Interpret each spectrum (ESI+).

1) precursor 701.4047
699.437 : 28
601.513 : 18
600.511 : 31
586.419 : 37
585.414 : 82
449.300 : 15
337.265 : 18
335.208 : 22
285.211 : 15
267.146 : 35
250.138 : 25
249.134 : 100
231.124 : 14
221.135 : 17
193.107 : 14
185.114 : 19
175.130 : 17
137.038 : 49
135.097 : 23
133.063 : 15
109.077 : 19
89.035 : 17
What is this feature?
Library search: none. No confident formula. Retention time: 5.7 min.

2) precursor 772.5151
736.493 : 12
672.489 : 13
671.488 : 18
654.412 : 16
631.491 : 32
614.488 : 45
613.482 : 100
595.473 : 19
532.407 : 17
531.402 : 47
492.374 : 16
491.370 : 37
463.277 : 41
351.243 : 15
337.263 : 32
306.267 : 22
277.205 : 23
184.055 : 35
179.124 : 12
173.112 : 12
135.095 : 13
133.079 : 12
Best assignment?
Tentative composition C41H75NO10P+. Likely class: Glycerophospholipids. Retention time: 6.1 min.
Peak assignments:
  277.205 = C17H27NO2+•
  337.263 = C20H35NO3+•
  531.402 = C33H55O5+
  631.491 = C39H67O6+ loss of C2H8NO4P
  654.412 = C35H61NO8P+ loss of C6H14O2
  736.493 = C41H71NO8P+ loss of 2 H2O

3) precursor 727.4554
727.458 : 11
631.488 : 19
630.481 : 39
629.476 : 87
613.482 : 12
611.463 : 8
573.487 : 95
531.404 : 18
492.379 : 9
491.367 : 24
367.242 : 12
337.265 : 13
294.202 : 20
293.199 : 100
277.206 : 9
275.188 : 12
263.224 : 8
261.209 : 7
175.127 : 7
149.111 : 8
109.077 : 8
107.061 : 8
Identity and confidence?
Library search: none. No confident formula. Neutral losses: H3PO4 to 629.476. Small ions: 109.077 C6H9N2+. Retention time: 6.7 min.

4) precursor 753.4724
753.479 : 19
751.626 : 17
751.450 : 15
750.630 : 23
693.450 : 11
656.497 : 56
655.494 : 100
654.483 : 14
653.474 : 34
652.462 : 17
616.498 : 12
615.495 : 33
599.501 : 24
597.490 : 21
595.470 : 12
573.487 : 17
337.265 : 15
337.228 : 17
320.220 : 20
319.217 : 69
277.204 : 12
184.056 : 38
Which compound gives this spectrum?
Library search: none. No confident formula. Neutral losses: C2H4O2 to 693.450, H3PO4 to 655.494. Retention time: 6.7 min.

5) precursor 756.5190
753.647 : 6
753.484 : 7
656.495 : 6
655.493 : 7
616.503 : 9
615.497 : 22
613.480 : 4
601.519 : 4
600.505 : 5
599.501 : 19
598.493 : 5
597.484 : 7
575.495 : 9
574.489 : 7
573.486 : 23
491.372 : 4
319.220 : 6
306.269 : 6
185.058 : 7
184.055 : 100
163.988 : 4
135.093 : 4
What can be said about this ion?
Tentative composition C41H75NO9P+. Some main peaks are unassigned, so the spectrum may be mixed. Retention time: 6.8 min.

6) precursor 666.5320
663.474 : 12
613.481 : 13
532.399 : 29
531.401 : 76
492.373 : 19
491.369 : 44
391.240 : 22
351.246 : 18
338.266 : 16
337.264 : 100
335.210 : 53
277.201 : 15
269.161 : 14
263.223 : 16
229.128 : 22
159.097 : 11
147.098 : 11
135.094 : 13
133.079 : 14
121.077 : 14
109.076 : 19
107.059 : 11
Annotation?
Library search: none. No confident formula. Small ions: 109.076 C6H9N2+. Retention time: 7.0 min.

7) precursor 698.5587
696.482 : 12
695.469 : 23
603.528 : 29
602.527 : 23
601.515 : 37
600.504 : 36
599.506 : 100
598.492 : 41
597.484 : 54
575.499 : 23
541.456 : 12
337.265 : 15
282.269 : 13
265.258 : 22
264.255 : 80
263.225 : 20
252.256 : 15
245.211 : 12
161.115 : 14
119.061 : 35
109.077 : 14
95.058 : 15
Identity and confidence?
Tentative composition C40H76NO8+. Another ion of the same compound would help confirm this. Retention time: 7.2 min.

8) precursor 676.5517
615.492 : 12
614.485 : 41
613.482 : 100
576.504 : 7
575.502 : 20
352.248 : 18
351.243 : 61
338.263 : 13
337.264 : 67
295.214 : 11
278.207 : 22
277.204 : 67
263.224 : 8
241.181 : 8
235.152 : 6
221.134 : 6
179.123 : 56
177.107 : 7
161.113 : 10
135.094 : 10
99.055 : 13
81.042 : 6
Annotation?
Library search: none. No confident formula. Small ions: 99.055 C4H7N2O+. Retention time: 7.3 min.

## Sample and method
Organism or sample type: Lycoperdon nigrescens
Instrument: impact HD
Study design: Wild mushroom fruiting bodies collected at a regional mushroom festival were profiled by untargeted LC-MS/MS to catalogue their metabolites. Samples are many different species with no treatment groups; blanks and QC runs are included.
Setting: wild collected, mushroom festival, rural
Material: mushroom fruiting body tissue
Extract: methanol
Data set: Mount Pisgah Mushrooms 2019 Samples
